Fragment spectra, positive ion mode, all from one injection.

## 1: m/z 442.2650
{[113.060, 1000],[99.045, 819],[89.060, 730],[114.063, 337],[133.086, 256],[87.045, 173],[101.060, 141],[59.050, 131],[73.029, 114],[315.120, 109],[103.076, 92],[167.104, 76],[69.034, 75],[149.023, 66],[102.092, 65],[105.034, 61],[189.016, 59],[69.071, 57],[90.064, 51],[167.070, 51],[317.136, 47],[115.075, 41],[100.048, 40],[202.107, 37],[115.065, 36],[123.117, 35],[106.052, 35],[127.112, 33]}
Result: By mass alone: 89.060 C4H9O2+, 87.045 C4H7O2+, 73.029 C3H5O2+, 69.071 C5H9+, 59.050 C3H7O+. RT 289 s.

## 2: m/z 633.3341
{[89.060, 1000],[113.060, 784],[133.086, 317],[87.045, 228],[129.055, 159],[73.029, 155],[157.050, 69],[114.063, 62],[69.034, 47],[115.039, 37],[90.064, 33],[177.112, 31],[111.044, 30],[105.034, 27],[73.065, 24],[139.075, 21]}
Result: By mass alone: 89.060 C4H9O2+, 87.045 C4H7O2+, 73.029 C3H5O2+. Formula candidates: C27H53O16+ (91% of fragment height). RT 297 s.

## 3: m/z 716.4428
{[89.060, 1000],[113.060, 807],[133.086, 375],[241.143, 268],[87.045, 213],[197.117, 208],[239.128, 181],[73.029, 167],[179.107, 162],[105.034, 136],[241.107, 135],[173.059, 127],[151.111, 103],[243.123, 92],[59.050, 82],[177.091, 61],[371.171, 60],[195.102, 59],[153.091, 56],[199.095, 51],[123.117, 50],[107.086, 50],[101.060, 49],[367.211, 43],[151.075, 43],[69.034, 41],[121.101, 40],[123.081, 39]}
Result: By mass alone: 89.060 C4H9O2+, 87.045 C4H7O2+, 73.029 C3H5O2+, 59.050 C3H7O+. Formula candidates: C33H66NO15+ (97% of fragment height). RT 296 s.

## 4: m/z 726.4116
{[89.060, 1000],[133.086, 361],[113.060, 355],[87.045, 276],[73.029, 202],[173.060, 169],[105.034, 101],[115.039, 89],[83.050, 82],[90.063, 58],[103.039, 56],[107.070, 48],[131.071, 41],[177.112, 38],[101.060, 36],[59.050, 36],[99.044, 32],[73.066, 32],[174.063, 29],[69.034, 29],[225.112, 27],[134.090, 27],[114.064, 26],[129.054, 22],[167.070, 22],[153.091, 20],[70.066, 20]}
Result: By mass alone: 103.039 C4H7O3+, 89.060 C4H9O2+, 87.045 C4H7O2+, 73.029 C3H5O2+. RT 300 s.

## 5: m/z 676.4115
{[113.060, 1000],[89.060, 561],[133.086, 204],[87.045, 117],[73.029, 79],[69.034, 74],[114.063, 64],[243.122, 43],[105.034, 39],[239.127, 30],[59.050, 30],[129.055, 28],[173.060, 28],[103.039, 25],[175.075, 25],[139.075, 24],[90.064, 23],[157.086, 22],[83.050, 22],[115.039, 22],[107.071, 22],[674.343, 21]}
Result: Likely formula C30H58O15 ([M+NH4]+, ion C30H62NO15+). RT 291 s.
Chance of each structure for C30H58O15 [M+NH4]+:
- C=C(C)C(=O)OCCOCCOCCOCCOCCOCCOCCOCCOCCOCCOCCOCCOCCO, p=0.59
- none of these, p=0.41
Peaks:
- 243.122: C12H19O5+
- 113.060: C6H9O2+
- 89.060: C4H9O2+
- 87.045: C4H7O2+
- 73.029: C3H5O2+
- 69.034: C4H5O+

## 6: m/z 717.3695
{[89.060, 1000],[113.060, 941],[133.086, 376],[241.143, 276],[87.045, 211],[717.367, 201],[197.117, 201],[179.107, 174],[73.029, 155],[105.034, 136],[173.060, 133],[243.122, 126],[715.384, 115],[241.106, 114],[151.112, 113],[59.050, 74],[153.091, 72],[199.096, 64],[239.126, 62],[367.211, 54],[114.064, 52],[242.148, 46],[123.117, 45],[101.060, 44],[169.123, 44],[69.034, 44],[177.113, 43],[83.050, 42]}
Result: Likely HO-PEG15-OH, OCCOCCOCCOCCOCCOCCOCCOCCOCCOCCOCCOCCOCCOCCOCCO (C30H62O16, [M+K]+). Class: Organooxygen compounds. Another ion of the same compound would help confirm this. RT 299 s.
Peaks:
- 717.367: C30H62KO16+ precursor
- 367.211: C20H31O6+
- 243.122: C12H19O5+
- 241.143: C13H21O4+
- 241.106: C12H17O5+
- 239.126: C13H19O4+
- 199.096: C10H15O4+
- 197.117: C11H17O3+
- 179.107: C11H15O2+
- 177.113: C8H17O4+
- 169.123: C10H17O2+
- 153.091: C9H13O2+
- 151.112: C10H15O+
- 123.117: C9H15+
- 113.060: C6H9O2+
- 105.034: C7H5O+
- 101.060: C5H9O2+
- 89.060: C4H9O2+
- 87.045: C4H7O2+
- 83.050: C5H7O+
- 73.029: C3H5O2+
- 69.034: C4H5O+
- 59.050: C3H7O+

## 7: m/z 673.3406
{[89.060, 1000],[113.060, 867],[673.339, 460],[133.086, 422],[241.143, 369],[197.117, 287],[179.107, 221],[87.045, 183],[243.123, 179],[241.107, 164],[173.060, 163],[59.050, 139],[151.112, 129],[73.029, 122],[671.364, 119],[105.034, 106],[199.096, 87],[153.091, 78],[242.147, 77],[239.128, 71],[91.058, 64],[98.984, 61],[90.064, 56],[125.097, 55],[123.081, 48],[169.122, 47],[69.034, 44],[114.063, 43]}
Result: Tentatively HO-PEG14-OH, OCCOCCOCCOCCOCCOCCOCCOCCOCCOCCOCCOCCOCCOCCO (C28H58O15, [M+K]+). Another ion of the same compound would help confirm this. RT 292 s.
Peaks:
- 673.339: C28H58KO15+ precursor
- 243.123: C12H19O5+
- 241.143: C13H21O4+
- 241.107: C12H17O5+
- 239.128: C13H19O4+
- 199.096: C10H15O4+
- 197.117: C11H17O3+
- 179.107: C11H15O2+
- 169.122: C10H17O2+
- 153.091: C9H13O2+
- 151.112: C10H15O+
- 125.097: C8H13O+
- 123.081: C8H11O+
- 113.060: C6H9O2+
- 105.034: C7H5O+
- 98.984: C2H4KO2+
- 89.060: C4H9O2+
- 87.045: C4H7O2+
- 73.029: C3H5O2+
- 69.034: C4H5O+
- 59.050: C3H7O+

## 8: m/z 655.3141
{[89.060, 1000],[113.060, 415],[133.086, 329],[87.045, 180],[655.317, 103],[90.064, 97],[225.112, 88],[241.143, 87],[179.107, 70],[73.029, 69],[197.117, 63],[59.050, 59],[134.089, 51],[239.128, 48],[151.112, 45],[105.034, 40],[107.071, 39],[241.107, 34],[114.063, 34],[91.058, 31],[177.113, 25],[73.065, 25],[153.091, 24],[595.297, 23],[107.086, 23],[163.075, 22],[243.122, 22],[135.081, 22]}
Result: By mass alone: 89.060 C4H9O2+, 87.045 C4H7O2+, 73.029 C3H5O2+, 59.050 C3H7O+. Formula candidates: C29H51O16+ (86% of fragment height); C36H47O11+ (86% of fragment height); C33H51O11S+ (89% of fragment height). RT 301 s.

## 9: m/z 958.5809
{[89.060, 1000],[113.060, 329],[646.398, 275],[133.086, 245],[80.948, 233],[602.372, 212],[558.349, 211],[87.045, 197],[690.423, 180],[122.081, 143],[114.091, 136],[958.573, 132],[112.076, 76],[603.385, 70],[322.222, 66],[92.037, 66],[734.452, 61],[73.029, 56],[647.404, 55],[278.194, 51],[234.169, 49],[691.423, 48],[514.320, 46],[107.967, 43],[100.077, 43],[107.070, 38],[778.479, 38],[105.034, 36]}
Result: By mass alone: 122.081 C4H12NO3+, 89.060 C4H9O2+, 87.045 C4H7O2+, 73.029 C3H5O2+. RT 295 s.

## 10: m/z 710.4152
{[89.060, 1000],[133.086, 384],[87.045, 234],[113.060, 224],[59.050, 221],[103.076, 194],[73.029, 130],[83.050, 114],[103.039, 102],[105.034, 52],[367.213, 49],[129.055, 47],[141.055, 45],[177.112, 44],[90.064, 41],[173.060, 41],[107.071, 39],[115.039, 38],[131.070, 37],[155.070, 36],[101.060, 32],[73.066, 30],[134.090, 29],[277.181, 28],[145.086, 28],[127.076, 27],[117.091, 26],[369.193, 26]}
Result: By mass alone: 103.039 C4H7O3+, 89.060 C4H9O2+, 87.045 C4H7O2+, 73.029 C3H5O2+, 59.050 C3H7O+. RT 294 s.

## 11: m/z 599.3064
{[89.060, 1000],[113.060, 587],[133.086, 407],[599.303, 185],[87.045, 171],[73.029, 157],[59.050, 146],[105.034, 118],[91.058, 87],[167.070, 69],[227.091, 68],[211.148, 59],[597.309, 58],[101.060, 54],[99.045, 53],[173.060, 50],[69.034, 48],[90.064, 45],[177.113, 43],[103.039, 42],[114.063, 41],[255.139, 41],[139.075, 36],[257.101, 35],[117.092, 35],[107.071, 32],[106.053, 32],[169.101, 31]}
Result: By mass alone: 89.060 C4H9O2+, 87.045 C4H7O2+, 73.029 C3H5O2+, 59.050 C3H7O+. Formula candidates: C30H47O12+ (86% of fragment height). RT 300 s.

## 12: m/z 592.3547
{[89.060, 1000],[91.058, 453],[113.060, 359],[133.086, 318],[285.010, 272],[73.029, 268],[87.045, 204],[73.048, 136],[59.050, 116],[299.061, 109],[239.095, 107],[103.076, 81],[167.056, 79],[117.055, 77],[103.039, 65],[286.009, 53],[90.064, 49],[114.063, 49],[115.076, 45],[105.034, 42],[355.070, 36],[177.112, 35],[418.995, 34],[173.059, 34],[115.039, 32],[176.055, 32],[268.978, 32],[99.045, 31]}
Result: Reads as siloxane background ion. A better scan would help confirm this. RT 297 s.

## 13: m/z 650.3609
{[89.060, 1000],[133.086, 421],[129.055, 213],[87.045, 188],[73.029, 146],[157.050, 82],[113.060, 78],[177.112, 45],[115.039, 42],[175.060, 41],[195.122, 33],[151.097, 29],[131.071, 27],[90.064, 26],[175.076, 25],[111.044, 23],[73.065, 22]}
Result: By mass alone: 89.060 C4H9O2+, 87.045 C4H7O2+, 73.029 C3H5O2+. RT 297 s.

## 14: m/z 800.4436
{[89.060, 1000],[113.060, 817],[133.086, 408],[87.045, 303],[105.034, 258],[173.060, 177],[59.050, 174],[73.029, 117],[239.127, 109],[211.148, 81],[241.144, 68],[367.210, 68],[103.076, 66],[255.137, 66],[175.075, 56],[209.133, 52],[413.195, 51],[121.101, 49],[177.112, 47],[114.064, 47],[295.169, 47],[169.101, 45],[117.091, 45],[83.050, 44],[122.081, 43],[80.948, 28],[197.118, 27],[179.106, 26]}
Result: By mass alone: 89.060 C4H9O2+, 87.045 C4H7O2+, 73.029 C3H5O2+, 59.050 C3H7O+. RT 299 s.

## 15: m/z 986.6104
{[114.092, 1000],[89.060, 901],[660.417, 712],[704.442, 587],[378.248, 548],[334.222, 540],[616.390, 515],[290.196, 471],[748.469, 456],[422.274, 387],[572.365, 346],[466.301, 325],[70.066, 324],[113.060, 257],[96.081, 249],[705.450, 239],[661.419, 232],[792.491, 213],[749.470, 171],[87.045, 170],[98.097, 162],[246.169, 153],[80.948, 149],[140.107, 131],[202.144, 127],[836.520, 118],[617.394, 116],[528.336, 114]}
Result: By mass alone: 98.097 C6H12N+, 89.060 C4H9O2+, 87.045 C4H7O2+, 70.066 C4H8N+. RT 294 s.

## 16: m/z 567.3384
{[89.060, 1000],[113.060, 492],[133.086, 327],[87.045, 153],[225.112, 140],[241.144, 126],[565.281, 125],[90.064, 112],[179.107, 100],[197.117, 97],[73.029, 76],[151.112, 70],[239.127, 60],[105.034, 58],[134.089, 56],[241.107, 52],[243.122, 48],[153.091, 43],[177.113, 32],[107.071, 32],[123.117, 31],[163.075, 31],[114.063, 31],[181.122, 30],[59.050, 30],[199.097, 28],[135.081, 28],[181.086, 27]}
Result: By mass alone: 89.060 C4H9O2+, 87.045 C4H7O2+, 73.029 C3H5O2+. Formula candidates: C27H51O12+ (87% of fragment height). RT 291 s.

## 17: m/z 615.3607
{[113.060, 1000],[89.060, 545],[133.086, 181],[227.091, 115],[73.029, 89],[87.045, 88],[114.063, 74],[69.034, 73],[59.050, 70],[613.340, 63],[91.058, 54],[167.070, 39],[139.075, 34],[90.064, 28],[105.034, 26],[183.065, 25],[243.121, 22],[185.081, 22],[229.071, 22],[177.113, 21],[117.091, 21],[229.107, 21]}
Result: By mass alone: 89.060 C4H9O2+, 87.045 C4H7O2+, 73.029 C3H5O2+, 59.050 C3H7O+. Formula candidates: C28H55O14+ (88% of fragment height). RT 302 s.

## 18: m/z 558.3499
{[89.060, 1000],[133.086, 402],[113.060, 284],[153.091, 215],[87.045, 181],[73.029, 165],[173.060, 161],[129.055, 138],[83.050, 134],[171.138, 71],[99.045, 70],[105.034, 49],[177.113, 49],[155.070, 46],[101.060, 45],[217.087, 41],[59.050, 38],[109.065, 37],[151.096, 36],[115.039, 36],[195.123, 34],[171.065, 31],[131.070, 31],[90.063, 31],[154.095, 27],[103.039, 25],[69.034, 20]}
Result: By mass alone: 89.060 C4H9O2+, 87.045 C4H7O2+, 73.029 C3H5O2+. RT 299 s.

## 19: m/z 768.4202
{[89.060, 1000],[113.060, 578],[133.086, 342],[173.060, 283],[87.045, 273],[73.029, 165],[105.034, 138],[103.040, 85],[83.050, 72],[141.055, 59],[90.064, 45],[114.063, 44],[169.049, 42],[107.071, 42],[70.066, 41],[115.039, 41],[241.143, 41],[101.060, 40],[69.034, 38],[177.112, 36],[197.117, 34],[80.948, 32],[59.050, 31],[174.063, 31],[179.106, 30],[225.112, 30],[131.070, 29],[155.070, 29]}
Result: By mass alone: 89.060 C4H9O2+, 87.045 C4H7O2+, 73.029 C3H5O2+. RT 294 s.

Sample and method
Species: Theonella swinhoei
Acquired on: Q Exactive
Strain: yellow chemotype
Data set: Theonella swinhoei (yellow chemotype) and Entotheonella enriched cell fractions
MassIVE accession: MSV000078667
